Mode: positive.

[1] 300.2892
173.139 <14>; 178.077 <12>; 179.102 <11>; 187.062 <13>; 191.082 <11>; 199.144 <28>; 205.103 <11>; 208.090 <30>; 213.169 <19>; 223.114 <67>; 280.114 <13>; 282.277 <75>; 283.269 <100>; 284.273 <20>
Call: The ion is C18H38NO2+. Some main peaks are unassigned, so the spectrum may be mixed. It comes off at 7.5 min.

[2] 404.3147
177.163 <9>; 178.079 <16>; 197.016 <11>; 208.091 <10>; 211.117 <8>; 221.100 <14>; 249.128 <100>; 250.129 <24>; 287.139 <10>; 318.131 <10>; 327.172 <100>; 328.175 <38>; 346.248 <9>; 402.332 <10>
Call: Tentative composition C25H42NO3+. A better scan would help confirm this. Some main peaks are unassigned, so the spectrum may be mixed. It comes off at 8.3 min.

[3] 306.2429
175.112 <2>; 194.086 <2>; 194.118 <100> <C11H16NO2+>; 195.121 <20>; 196.131 <3>; 208.111 <3>; 212.236 <9>; 213.241 <4>; 221.047 <3>; 241.036 <4>; 250.183 <13>; 251.171 <2>; 304.257 <3>; 304.305 <14>
Call: Tentative composition C19H32NO2+. A better scan would help confirm this. It comes off at 6.6 min.

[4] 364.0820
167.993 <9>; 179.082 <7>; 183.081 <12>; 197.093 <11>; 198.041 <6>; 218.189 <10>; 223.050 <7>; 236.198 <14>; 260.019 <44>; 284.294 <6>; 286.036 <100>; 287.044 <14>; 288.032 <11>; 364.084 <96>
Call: Ranked ion formulas (unconfirmed): C18H16ClN3NaO2+ (score 0.12, explains 76%). Neutral losses: C6H6 to 286.036. It comes off at 7.4 min.

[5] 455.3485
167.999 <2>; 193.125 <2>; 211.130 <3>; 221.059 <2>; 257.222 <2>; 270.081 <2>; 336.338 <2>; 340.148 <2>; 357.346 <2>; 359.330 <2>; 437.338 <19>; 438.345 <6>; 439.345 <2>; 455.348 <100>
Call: Ranked ion formulas (unconfirmed): C25H47N2O5+ (score 0.42, explains 49%). Neutral losses: H2O to 437.338. It comes off at 8.7 min.

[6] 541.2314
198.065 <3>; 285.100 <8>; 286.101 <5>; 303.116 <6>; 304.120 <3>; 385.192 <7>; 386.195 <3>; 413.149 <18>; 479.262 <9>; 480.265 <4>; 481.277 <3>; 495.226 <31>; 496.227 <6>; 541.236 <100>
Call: Ranked ion formulas (unconfirmed): C24H37N4O8S+ (score 0.14, explains 76%). Neutral losses: CH2O2 to 495.226. It comes off at 6.9 min.

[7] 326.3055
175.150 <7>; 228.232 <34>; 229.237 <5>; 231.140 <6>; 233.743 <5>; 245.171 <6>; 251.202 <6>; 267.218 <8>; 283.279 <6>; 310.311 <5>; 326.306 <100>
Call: The ion is C20H40NO2+. It comes off at 8.5 min.

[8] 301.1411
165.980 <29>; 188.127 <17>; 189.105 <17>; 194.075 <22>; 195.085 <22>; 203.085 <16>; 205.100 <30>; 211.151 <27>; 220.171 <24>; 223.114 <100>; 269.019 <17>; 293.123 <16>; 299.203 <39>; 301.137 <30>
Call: Tentative composition C16H22NaO4+. A better scan would help confirm this. Some main peaks are unassigned, so the spectrum may be mixed. It comes off at 7.0 min.

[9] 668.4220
231.170 <28> <C11H23N2O3+>; 236.202 <36>; 256.130 <54>; 264.196 <98> <C16H26NO2+>; 265.199 <22>; 282.209 <41> <C19H26N2+•>; 323.233 <43> <C18H31N2O3+>; 333.217 <42> <C19H29N2O3+>; 351.226 <61> <C19H31N2O4+>; 392.253 <18> <C21H34N3O4+>; 402.240 <50>; 420.249 <100> <C22H34N3O5+>; 421.252 <26>; 438.260 <58> <C22H36N3O6+>
Call: Tentatively Stephensiolide F, CCCCCCC=CCCCC(=O)NC1C(=O)NC(CO)C(=O)NC(CO)C(=O)NC(C(C)C)C(=O)NC(C(C)CC)C(=O)OC1C or a related isomer (C33H57N5O9, [M+H]+). It comes off at 6.7 min.
Candidates for C33H57N5O9 [M+H]+, with the chance of each: Stephensiolide F, CCCCCCC=CCCCC(=O)NC1C(=O)NC(CO)C(=O)NC(CO)C(=O)NC(C(C)C)C(=O)NC(C(C)CC)C(=O)OC1C, p=27% | none of these, p=73%

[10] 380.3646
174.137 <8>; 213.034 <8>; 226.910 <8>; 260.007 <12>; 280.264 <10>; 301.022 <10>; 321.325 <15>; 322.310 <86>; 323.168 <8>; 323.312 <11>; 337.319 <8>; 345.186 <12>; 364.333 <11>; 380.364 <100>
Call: Ranked ion formulas (unconfirmed): C23H46N3O+ (score 0.09, explains 34%). It comes off at 6.5 min.

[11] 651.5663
237.219 <20>; 333.289 <35> <C21H37N2O+>; 351.302 <100> <C21H39N2O2+>; 352.290 <51>; 353.212 <14>; 369.309 <78> <C21H41N2O3+>; 370.312 <26>; 387.326 <18>; 397.340 <21> <C23H45N2O3+>; 398.350 <9>; 479.263 <19>; 636.483 <10>; 649.412 <9>; 651.570 <15> <C39H75N2O5+ (precursor)>
Call: Tentative composition C39H75N2O5+. It comes off at 6.9 min.

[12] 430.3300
184.069 <9>; 199.966 <11>; 213.042 <10>; 223.100 <8>; 265.249 <12>; 309.278 <100> <C20H37O2+>; 310.281 <15>; 315.225 <11>; 348.965 <17>; 412.278 <8>; 419.085 <8>; 427.332 <10>; 428.308 <11>; 428.418 <9>
Call: Tentative composition C27H44NO3+. A better scan would help confirm this. It comes off at 8.6 min.

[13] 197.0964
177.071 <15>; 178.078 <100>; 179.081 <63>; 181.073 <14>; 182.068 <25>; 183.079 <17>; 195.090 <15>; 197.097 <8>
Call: Tentative composition C14H13O+. May be an in-source fragment. It comes off at 7.1 min.

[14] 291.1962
180.105 <4>; 181.101 <4>; 186.140 <5>; 192.120 <4>; 198.220 <23>; 203.115 <4>; 204.096 <4>; 211.059 <5>; 217.159 <5> <C15H21O+ loss of C3H6O2>; 220.147 <3>; 231.032 <4>; 233.148 <14>; 249.186 <100> <C16H25O2+ loss of C2H2O>; 250.192 <19>
Call: The ion is C18H27O3+. A better scan would help confirm this. It comes off at 6.3 min.
Candidates for C18H26O3 [M+H]+, with the chance of each: Inocoterone acetate, CCC1=C2CCC3(C)C(OC(C)=O)CCC3C2CCC1=O, p=10% | none of these, p=90%

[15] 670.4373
231.167 <32>; 256.129 <16> <C11H18N3O4+>; 266.211 <100> <C16H28NO2+>; 267.214 <21>; 318.196 <13> <C21H24N3+>; 324.226 <14>; 335.232 <48> <C19H31N2O3+>; 336.233 <15>; 353.238 <17> <C14H33N4O6+>; 355.344 <25> <C20H43N4O+>; 404.265 <17>; 405.253 <16>; 422.266 <20>; 502.250 <14> <C21H36N5O9+>
Call: Tentative composition C33H60N5O9+. It comes off at 6.3 min.
Candidates for C33H59N5O9 [M+H]+, with the chance of each: Stephensiolide I, CCCCCCCCCCCC(=O)NC1C(=O)NC(CO)C(=O)NC(CO)C(=O)NC(C(C)C)C(=O)NC(C(C)CC)C(=O)OC1C, p=30% | none of these, p=70%

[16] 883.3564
281.101 <2> <C14H17O6+>; 367.138 <4> <C18H23O8+>; 453.174 <10>; 479.264 <2> <C26H39O8+>; 539.210 <15>; 540.210 <5>; 625.247 <15>; 626.250 <3>; 711.285 <7>; 712.290 <4>; 797.319 <7>; 798.314 <3>; 799.333 <2> <C36H56NaO18+ loss of C4H4O2>; 883.359 <100> <C40H60NaO20+ (precursor)>
Call: Tentative composition C40H60NaO20+. It comes off at 6.8 min.

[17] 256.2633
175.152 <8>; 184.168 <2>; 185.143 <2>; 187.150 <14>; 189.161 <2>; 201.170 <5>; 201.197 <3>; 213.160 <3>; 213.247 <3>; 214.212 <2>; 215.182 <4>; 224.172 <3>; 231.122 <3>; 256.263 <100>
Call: Tentative composition C16H34NO+. A better scan would help confirm this. It comes off at 7.8 min.

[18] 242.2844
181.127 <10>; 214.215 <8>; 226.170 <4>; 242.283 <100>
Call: Tentative composition C16H36N+. It comes off at 6.4 min.

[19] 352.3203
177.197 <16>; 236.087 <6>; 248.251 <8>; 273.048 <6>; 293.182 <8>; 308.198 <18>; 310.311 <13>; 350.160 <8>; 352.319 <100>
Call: Tentative composition C22H42NO2+. This ion alone may not settle the call. It comes off at 8.6 min.

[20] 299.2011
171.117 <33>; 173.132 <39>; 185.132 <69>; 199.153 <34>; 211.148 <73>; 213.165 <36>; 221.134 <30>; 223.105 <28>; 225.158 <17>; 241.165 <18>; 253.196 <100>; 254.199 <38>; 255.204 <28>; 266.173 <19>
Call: Tentative composition C20H27O2+. It comes off at 7.2 min.

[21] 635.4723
228.234 <4>; 251.113 <3>; 309.279 <100> <C20H37O2+>; 310.286 <20>; 326.303 <4>; 348.289 <3>; 393.088 <4>; 492.447 <6>; 493.447 <4>; 525.174 <7>; 572.384 <5>; 581.239 <11>; 619.400 <3>; 633.419 <5>
Call: Tentative composition C34H67O10+. It comes off at 8.5 min.
Candidates for C34H66O10 [M+H]+, with the chance of each: CCCCCCCCC=CCCCCCCCC(=O)OCCOCCOCCOCCOCCOCCOCCOCCO, p=29% | none of these, p=71%

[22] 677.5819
263.237 <14> <C18H31O+>; 332.310 <10>; 359.311 <26>; 361.205 <13>; 377.316 <77> <C23H41N2O2+>; 378.302 <45>; 379.311 <18>; 393.292 <14>; 395.325 <100> <C23H43N2O3+>; 396.335 <16>; 397.341 <14> <C23H45N2O3+>; 674.550 <41>; 675.551 <17>; 677.590 <27> <C41H77N2O5+ (precursor)>
Call: Tentatively CCCCCC=CCC=CCCCCCCCCCC(=O)OC(CCCCCCCC)CCCCCCC(=O)NC(CCCN)C(=O)O or a related isomer (C41H76N2O5, [M+H]+). A better scan would help confirm this. It comes off at 8.7 min.
Candidates for C41H76N2O5 [M+H]+, with the chance of each: CCCCCC=CCC=CCCCCCCCCCC(=O)OC(CCCCCCCC)CCCCCCC(=O)NC(CCCN)C(=O)O, p=22% | CCCCCC=CCC=CCCCCCCCCCC(=O)OC(CCCCCCC)CCCCCCCC(=O)NC(CCCN)C(=O)O (in silico), p=3% | none of these, p=75%

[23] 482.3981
191.142 <2>; 203.143 <5> <C14H19O+>; 297.185 <6> <C20H25O2+>; 353.247 <100> <C24H33O2+>; 354.252 <26>; 355.249 <2>; 479.258 <15>; 480.263 <8>; 482.401 <4> <C32H52NO2+ (precursor)>
Call: Tentative composition C32H52NO2+. This ion alone may not settle the call. It comes off at 7.0 min.

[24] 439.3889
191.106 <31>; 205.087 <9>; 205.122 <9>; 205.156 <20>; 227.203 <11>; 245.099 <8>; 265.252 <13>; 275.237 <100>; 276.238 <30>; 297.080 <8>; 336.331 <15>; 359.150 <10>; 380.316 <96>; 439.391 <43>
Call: Ranked ion formulas (unconfirmed): C26H51N2O3+ (score 0.17, explains 35%). Neutral losses: C3H9N to 380.316. It comes off at 7.0 min.

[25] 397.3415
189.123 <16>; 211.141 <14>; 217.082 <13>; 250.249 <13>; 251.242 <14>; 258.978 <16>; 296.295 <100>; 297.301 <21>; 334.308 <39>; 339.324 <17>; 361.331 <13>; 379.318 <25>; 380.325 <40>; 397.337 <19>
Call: Tentative composition C23H45N2O3+. A better scan would help confirm this. It comes off at 6.5 min.

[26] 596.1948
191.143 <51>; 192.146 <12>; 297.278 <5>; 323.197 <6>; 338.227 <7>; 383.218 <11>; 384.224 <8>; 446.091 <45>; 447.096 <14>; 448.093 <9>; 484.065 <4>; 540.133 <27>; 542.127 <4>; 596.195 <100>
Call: Neutral losses: C4H8 to 540.133. It comes off at 8.7 min.

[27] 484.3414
191.139 <3>; 193.149 <2>; 203.140 <7>; 241.127 <8>; 251.116 <3>; 265.195 <3>; 296.175 <3>; 297.186 <13>; 305.241 <2>; 353.247 <100> <C24H33O2+>; 354.251 <21>; 355.261 <3>; 356.252 <2>; 382.364 <3>
Call: Tentative composition C30H46NO4+. It comes off at 6.3 min.

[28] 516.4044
224.132 <4>; 226.145 <8>; 258.098 <4>; 259.107 <4>; 306.216 <5>; 374.267 <5> <C23H36NO3+>; 384.323 <5>; 454.361 <4>; 490.268 <5>; 498.394 <100> <C32H52NO3+ loss of H2O>; 499.399 <31>; 500.403 <6>; 513.372 <6>; 516.404 <12> <C32H54NO4+ (precursor)>
Call: Ion C32H54NO4+, likely [M+H]+ of C32H53NO4; structure open. It comes off at 8.8 min.

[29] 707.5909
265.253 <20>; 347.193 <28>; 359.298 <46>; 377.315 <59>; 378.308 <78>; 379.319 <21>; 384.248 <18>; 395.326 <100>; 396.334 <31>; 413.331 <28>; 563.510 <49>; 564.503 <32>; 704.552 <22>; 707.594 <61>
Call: Tentative composition C42H79N2O6+. A better scan would help confirm this. It comes off at 7.7 min.

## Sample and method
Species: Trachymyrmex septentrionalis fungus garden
MS platform: maXis
Method: C18 reversed phase, ESI, maXis Q-TOF
Material: fungus garden
Extract: dichloromethane/methanol
Title: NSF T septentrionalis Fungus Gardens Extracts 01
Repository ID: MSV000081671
